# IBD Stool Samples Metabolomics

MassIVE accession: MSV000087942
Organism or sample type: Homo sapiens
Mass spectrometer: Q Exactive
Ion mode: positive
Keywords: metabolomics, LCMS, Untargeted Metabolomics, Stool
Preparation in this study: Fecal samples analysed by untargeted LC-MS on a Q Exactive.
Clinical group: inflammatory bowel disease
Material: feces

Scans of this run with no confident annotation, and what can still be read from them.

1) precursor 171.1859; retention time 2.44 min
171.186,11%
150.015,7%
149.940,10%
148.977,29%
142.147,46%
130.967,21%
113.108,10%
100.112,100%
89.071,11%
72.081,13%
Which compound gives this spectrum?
Likely formula C10H22N2 ([M+H]+, ion C10H23N2+).
Peak assignments: 72.081 C4H10N+ (loss of C6H13N) | 100.112 C6H14N+ (loss of C4H9N) | 113.108 C6H13N2+ (loss of C4H10) | 171.186 C10H23N2+ precursor
Candidates for C10H22N2 [M+H]+, with the chance of each: 17% N,N,N',N'-tetraethylethene-1,2-diamine, CCN(C=CN(CC)CC)CC | 83% other

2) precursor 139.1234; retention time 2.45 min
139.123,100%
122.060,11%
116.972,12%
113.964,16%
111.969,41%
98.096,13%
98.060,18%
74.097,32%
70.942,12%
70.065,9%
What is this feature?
Best ion formula, uncertain: C8H15N2+. The call may need more than this one scan.

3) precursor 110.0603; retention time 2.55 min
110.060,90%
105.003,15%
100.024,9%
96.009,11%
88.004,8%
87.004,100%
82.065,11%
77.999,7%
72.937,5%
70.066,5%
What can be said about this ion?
Composition C6H8NO+; not identified further. This scan alone may not settle the call. Much of the strong signal is not assigned to this ion.

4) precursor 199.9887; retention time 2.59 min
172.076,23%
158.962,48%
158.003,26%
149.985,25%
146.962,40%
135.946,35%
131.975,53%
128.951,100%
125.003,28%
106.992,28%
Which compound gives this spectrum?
Reads as inorganic or metal-containing ion.

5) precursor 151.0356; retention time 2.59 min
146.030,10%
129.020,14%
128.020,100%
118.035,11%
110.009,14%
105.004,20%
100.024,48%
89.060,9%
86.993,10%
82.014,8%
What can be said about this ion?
Reads as magnesium adduct ion (MgC5H7N2O2+).

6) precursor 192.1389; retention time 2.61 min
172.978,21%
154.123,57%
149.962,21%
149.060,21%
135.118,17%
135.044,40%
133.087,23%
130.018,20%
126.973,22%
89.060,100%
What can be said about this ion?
Best ion formula, uncertain: C12H18NO+. This scan alone may not settle the call. Much of the strong signal is not assigned to this ion.

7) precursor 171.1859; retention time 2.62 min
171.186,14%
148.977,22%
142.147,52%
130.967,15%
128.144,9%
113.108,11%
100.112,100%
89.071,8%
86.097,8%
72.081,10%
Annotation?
Likely formula C10H22N2 ([M+H]+, ion C10H23N2+).
Peak assignments: 72.081 C4H10N+ (loss of C6H13N) | 86.097 C5H12N+ (loss of C5H11N) | 100.112 C6H14N+ (loss of C4H9N) | 113.108 C6H13N2+ (loss of C4H10) | 128.144 C8H18N+ (loss of C2H5N) | 171.186 C10H23N2+ precursor
Candidates for C10H22N2 [M+H]+, with the chance of each: 17% N,N,N',N'-tetraethylethene-1,2-diamine, CCN(C=CN(CC)CC)CC | 83% other

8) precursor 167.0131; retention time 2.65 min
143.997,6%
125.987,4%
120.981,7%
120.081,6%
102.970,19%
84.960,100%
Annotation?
Reads as inorganic or metal-containing ion.

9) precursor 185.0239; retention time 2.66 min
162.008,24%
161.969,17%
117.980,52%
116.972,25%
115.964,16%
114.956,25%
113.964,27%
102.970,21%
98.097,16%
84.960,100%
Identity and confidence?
Reads as inorganic or metal-containing ion.

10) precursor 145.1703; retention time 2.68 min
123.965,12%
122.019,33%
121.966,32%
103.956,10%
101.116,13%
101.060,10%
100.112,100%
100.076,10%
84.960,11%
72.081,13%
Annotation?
Likely formula C8H20N2 ([M+H]+, ion C8H21N2+).

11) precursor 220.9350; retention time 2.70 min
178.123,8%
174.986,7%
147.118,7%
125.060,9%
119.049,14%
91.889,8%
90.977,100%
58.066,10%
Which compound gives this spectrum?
Reads as inorganic or metal-containing ion. This scan alone may not settle the call.

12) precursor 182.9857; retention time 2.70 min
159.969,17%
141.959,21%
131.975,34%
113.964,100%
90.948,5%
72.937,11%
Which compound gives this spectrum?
Reads as inorganic or metal-containing ion.

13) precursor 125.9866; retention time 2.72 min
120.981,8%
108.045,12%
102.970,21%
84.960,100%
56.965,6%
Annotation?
Reads as calcium adduct ion (CaC3H4NO2+).

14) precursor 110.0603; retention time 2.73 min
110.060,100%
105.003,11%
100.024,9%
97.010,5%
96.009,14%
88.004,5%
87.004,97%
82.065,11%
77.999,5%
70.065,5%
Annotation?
Composition C6H8NO+; not identified further. This scan alone may not settle the call. Much of the strong signal is not assigned to this ion.

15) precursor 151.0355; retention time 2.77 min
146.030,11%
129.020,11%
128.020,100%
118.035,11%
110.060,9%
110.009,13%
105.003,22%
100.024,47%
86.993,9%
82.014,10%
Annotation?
Reads as magnesium adduct ion (MgC5H7N2O2+).

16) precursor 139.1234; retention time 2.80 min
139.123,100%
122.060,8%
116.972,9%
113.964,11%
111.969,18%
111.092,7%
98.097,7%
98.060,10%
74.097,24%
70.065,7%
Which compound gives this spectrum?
Best ion formula, uncertain: C8H15N2+. The call may need more than this one scan.

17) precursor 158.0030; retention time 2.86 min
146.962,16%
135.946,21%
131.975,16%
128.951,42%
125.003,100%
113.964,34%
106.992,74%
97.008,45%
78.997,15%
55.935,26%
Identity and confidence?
No confident formula. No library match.

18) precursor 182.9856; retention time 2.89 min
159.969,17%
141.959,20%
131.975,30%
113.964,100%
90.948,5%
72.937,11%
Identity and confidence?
Reads as inorganic or metal-containing ion.

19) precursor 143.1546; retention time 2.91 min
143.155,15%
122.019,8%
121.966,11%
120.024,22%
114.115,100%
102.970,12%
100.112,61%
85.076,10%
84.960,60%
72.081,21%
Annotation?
Likely formula C8H18N2 ([M+H]+, ion C8H19N2+).
Peak assignments: 72.081 C4H10N+ (loss of C4H9N) | 85.076 C4H9N2+ (loss of C4H10) | 100.112 C6H14N+ (loss of C2H5N) | 143.155 C8H19N2+ precursor

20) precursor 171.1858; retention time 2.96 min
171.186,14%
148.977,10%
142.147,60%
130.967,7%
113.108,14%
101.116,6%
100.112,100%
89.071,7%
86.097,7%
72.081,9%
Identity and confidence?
Likely formula C10H22N2 ([M+H]+, ion C10H23N2+).
Peak assignments: 72.081 C4H10N+ (loss of C6H13N) | 86.097 C5H12N+ (loss of C5H11N) | 100.112 C6H14N+ (loss of C4H9N) | 113.108 C6H13N2+ (loss of C4H10) | 171.186 C10H23N2+ precursor
Candidates for C10H22N2 [M+H]+, with the chance of each: 17% N,N,N',N'-tetraethylethene-1,2-diamine, CCN(C=CN(CC)CC)CC | 83% other

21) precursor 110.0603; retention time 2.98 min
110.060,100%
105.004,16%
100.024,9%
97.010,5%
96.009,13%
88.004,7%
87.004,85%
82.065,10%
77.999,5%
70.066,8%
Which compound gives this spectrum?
Best ion formula, uncertain: C6H8NO+. Possibly formed in the source. Much of the strong signal is not assigned to this ion.

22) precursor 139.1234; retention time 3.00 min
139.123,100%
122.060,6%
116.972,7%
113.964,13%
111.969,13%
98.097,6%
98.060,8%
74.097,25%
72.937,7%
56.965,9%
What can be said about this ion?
Best ion formula, uncertain: C8H15N2+. This scan alone may not settle the call.

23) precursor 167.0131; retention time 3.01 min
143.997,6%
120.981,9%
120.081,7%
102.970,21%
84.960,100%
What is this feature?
Reads as inorganic or metal-containing ion.

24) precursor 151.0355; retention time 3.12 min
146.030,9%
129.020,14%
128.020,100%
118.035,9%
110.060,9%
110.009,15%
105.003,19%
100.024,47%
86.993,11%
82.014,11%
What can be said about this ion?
Reads as magnesium adduct ion (MgC5H7N2O2+).

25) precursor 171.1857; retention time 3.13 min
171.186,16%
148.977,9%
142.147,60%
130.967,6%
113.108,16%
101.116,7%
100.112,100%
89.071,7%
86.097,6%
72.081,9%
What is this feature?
Likely formula C10H22N2 ([M+H]+, ion C10H23N2+).
Peak assignments: 72.081 C4H10N+ (loss of C6H13N) | 86.097 C5H12N+ (loss of C5H11N) | 100.112 C6H14N+ (loss of C4H9N) | 113.108 C6H13N2+ (loss of C4H10) | 171.186 C10H23N2+ precursor
Candidates for C10H22N2 [M+H]+, with the chance of each: 17% N,N,N',N'-tetraethylethene-1,2-diamine, CCN(C=CN(CC)CC)CC | 83% other

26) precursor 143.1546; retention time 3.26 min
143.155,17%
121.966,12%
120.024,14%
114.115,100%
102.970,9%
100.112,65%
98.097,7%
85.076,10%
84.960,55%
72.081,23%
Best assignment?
Likely formula C8H18N2 ([M+H]+, ion C8H19N2+).
Peak assignments: 72.081 C4H10N+ (loss of C4H9N) | 85.076 C4H9N2+ (loss of C4H10) | 98.097 C6H12N+ (loss of C2H7N) | 100.112 C6H14N+ (loss of C2H5N) | 143.155 C8H19N2+ precursor

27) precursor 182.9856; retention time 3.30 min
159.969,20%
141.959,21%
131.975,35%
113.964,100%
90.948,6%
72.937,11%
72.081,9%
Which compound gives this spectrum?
Reads as inorganic or metal-containing ion.

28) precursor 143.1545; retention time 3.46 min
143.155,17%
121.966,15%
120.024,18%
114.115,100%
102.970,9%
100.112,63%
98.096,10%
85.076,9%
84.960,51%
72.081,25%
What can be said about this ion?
Likely formula C8H18N2 ([M+H]+, ion C8H19N2+).
Peak assignments: 72.081 C4H10N+ (loss of C4H9N) | 85.076 C4H9N2+ (loss of C4H10) | 98.096 C6H12N+ (loss of C2H7N) | 100.112 C6H14N+ (loss of C2H5N) | 143.155 C8H19N2+ precursor

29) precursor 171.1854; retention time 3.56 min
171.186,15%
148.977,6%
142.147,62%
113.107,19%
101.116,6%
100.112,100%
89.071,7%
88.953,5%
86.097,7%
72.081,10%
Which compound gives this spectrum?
Likely formula C10H22N2 ([M+H]+, ion C10H23N2+).
Peak assignments: 72.081 C4H10N+ (loss of C6H13N) | 86.097 C5H12N+ (loss of C5H11N) | 100.112 C6H14N+ (loss of C4H9N) | 113.107 C6H13N2+ (loss of C4H10) | 171.186 C10H23N2+ precursor
Candidates for C10H22N2 [M+H]+, with the chance of each: 17% N,N,N',N'-tetraethylethene-1,2-diamine, CCN(C=CN(CC)CC)CC | 83% other

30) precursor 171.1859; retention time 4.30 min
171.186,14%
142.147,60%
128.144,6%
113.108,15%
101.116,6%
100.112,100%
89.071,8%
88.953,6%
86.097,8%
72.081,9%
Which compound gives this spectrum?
Likely formula C10H22N2 ([M+H]+, ion C10H23N2+).
Peak assignments: 72.081 C4H10N+ (loss of C6H13N) | 86.097 C5H12N+ (loss of C5H11N) | 100.112 C6H14N+ (loss of C4H9N) | 113.108 C6H13N2+ (loss of C4H10) | 128.144 C8H18N+ (loss of C2H5N) | 171.186 C10H23N2+ precursor
Candidates for C10H22N2 [M+H]+, with the chance of each: 17% N,N,N',N'-tetraethylethene-1,2-diamine, CCN(C=CN(CC)CC)CC | 83% other
